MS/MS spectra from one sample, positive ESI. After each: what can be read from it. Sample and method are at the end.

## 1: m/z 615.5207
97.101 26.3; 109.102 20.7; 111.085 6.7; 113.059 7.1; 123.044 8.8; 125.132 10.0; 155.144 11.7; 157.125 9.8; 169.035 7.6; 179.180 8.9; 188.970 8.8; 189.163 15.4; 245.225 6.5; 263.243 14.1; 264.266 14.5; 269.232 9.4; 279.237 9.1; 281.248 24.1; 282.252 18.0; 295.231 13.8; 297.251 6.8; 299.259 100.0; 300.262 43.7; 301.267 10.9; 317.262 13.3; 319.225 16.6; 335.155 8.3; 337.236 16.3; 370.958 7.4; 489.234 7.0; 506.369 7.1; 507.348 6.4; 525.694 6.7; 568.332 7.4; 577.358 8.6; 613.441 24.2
Tentative composition C36H71O7+. RT = 677 s

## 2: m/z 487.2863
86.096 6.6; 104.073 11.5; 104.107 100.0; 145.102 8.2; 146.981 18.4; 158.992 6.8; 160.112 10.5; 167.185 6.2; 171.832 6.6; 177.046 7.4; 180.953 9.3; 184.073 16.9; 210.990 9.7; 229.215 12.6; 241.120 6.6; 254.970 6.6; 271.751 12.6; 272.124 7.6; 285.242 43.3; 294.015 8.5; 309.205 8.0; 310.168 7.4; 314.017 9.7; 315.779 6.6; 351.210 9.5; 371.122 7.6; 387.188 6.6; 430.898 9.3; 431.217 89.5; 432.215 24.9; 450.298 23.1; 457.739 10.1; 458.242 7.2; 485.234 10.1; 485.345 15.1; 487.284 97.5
Low-mass fragments fit 160.112 C11H14N+, 145.102 C11H13+, 104.107 C5H14NO+, 86.096 C5H12N+. Commonly read as 104.107 (choline), though other structures fit. RT = 419 s

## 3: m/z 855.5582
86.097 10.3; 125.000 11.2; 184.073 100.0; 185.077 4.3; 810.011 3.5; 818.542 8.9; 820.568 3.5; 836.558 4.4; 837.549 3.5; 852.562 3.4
Tentative composition C46H81NO11P+. The selected precursor is its M+1 isotope peak. Estimated probability 0.62. RT = 556 s

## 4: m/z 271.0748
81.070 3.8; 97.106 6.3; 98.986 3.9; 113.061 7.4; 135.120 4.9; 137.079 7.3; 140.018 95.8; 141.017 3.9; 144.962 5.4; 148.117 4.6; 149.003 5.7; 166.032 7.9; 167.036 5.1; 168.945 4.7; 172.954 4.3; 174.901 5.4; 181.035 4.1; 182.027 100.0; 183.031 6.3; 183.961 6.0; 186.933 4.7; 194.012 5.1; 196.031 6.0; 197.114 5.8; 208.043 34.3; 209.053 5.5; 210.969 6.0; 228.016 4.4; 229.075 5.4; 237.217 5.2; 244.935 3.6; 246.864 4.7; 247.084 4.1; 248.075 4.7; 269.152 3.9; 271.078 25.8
C11H15N2O4S+; most likely C11H14N2O4S as [M+H]+. No structure assigned. A better scan would help confirm this. Estimated probability 0.72. RT = 102 s.
Possible structures for C11H14N2O4S [M+H]+ (probability): 3-(Cystein-S-yl)paracetamol, CC(=O)Nc1ccc(O)c(SCC(N)C(=O)O)c1 (0.28); CC(=O)Nc1ccc(O)cc1SCC(N)C(=O)O (0.07); CC(=O)Nc1ccc(SCC(N)C(=O)O)cc1O (in silico) (0.03); other (0.62)
Peak assignments: 113.061 C6H9O2+; 166.032 C8H8NOS+; 182.027 C8H8NO2S+ loss of C3H7NO2; 208.043 C10H10NO2S+ loss of CH5NO2; 271.078 C11H15N2O4S+ precursor

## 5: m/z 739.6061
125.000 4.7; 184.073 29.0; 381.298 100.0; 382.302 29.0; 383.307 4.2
Tentative composition C42H84NaO8+. This ion alone may not settle the call. Estimated probability 0.80. RT = 649 s.
Peak assignments: 184.073 C9H12O4+•; 381.298 C21H42NaO4+

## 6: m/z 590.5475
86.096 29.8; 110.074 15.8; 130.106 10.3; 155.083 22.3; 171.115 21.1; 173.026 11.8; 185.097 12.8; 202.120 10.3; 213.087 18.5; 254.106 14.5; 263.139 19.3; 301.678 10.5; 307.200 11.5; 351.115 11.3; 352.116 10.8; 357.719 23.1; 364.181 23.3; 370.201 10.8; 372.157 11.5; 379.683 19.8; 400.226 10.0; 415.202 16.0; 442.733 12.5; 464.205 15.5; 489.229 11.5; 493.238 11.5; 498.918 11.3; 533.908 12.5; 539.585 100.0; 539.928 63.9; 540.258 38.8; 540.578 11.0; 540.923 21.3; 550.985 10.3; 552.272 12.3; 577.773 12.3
No confident match or formula. RT = 215 s

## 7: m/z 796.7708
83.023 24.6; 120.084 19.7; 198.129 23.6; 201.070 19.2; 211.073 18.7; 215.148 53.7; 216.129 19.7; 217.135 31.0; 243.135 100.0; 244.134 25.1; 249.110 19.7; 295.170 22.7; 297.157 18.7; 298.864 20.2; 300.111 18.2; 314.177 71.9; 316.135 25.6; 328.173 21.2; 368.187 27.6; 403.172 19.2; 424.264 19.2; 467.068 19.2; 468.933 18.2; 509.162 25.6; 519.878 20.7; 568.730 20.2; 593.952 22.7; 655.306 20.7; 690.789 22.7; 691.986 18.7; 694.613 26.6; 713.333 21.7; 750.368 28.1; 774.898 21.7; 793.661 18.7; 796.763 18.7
Low-mass fragments fit 83.023 C3H3N2O+. RT = 289 s

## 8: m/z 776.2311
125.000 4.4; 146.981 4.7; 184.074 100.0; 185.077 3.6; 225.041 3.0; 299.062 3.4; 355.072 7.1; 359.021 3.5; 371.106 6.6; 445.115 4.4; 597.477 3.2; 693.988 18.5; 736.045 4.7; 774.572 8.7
Reads as siloxane background ion. A better scan would help confirm this. Estimated probability 0.93. RT = 775 s

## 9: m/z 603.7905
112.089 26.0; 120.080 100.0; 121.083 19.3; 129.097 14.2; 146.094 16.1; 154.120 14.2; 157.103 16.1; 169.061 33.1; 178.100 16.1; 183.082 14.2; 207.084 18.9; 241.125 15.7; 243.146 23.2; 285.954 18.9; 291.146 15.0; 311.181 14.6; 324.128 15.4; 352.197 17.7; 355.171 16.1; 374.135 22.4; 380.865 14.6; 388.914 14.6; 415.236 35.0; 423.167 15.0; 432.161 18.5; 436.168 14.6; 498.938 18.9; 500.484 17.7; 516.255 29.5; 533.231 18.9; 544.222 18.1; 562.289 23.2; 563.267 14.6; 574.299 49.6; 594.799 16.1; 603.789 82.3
Low-mass fragments fit 169.061 C7H9N2O3+, 120.080 C8H10N+. Commonly read as 120.080 (phenylalanine immonium), though other structures fit. RT = 183 s

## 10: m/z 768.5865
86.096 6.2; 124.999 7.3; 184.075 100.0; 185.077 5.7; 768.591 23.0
Probably PC O-36:4, C44H82NO7P, as [M+H]+. A better scan would help confirm this. Estimated probability 0.87. RT = 618 s.
Peak assignments: 86.096 C5H12N+; 124.999 C2H6O4P+; 184.075 C5H15NO4P+; 768.591 C44H83NO7P+ precursor

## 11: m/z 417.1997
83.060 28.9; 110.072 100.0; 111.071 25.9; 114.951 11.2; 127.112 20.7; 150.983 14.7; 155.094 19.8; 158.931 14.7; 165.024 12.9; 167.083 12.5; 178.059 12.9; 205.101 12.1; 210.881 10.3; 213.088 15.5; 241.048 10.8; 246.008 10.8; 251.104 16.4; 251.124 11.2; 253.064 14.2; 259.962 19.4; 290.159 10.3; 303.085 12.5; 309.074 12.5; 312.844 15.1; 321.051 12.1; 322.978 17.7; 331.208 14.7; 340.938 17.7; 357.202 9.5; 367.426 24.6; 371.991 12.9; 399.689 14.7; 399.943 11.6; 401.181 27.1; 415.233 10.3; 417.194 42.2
Low-mass fragments fit 110.072 C5H8N3+, 83.060 C4H7N2+. Commonly read as 110.072 (histidine immonium), though other structures fit. RT = 113 s

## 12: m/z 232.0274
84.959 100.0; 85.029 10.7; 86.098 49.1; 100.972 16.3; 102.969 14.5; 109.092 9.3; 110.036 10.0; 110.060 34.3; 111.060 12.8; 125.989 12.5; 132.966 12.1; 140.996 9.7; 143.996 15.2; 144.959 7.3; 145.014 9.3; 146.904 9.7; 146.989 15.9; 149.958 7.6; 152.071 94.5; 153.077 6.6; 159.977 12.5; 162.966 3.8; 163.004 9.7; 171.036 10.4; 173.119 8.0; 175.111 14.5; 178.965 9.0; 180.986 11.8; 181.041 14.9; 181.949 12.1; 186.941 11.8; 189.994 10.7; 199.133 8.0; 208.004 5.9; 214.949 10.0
Tentative composition C8H10NO5S+. Much of the strong signal is not assigned to this ion. RT = 92 s

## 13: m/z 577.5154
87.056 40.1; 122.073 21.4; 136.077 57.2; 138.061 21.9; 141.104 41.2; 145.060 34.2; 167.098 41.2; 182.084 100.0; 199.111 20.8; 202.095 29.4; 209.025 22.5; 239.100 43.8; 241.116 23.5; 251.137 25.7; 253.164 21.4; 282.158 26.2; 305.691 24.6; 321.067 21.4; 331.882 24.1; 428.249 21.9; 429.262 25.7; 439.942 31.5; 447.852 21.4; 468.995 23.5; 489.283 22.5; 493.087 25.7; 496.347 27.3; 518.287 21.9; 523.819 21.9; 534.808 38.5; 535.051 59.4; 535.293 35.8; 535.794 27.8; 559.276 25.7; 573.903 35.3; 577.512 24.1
Low-mass fragments fit 136.077 C8H10NO+, 87.056 C3H7N2O+. Commonly read as 136.077 (tyrosine immonium), though other structures fit. RT = 175 s

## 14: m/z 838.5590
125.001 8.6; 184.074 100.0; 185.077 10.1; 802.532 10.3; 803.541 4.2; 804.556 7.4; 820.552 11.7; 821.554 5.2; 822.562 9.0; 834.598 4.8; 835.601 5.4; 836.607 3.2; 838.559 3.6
C46H81NO10P+; most likely C46H80NO10P as [M+H]+. No structure assigned. Likely class: Glycerophospholipids. Estimated probability 0.91. RT = 632 s.
Peak assignments: 184.074 C5H15NO4P+; 820.552 C46H79NO9P+ loss of H2O; 838.559 C46H81NO10P+ precursor

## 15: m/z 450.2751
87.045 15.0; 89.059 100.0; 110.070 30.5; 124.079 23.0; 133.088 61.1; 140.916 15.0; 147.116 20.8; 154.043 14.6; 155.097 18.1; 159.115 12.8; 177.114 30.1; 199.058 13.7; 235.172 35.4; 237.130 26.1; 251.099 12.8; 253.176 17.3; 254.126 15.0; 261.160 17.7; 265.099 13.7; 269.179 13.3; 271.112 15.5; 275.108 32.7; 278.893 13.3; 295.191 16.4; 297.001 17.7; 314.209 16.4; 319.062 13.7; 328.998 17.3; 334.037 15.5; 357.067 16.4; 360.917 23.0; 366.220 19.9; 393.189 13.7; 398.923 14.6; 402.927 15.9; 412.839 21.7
Low-mass fragments fit 89.059 C4H9O2+, 87.045 C4H7O2+. Commonly read as 89.059 (polyethylene glycol unit), though other structures fit. RT = 244 s

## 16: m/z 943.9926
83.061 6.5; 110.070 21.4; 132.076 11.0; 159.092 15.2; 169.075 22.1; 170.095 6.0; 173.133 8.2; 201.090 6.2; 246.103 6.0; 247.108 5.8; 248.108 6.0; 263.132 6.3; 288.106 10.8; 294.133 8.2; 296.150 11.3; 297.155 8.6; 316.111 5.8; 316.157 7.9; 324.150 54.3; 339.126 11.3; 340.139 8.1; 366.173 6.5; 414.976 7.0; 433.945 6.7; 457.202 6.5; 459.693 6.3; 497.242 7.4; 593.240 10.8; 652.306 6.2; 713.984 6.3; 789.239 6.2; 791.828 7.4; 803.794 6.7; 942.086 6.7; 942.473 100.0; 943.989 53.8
Low-mass fragments fit 173.133 C13H17+, 159.092 C10H11N2+, 83.061 C4H7N2+. Commonly read as 159.092 (tryptophan immonium), though other structures fit. RT = 211 s

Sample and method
Organism or sample type: Homo sapiens
MS platform: maXis 4G
Study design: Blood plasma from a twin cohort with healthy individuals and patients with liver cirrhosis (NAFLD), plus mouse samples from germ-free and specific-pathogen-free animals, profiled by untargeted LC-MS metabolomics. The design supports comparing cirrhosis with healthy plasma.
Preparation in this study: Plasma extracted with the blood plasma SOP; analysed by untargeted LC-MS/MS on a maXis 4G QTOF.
Sample: clinical group: healthy; material: blood plasma
Project: Nobel twin study blood plasma
Keywords: blood, serum, twins, NAFLD, Cirrhosis
Repository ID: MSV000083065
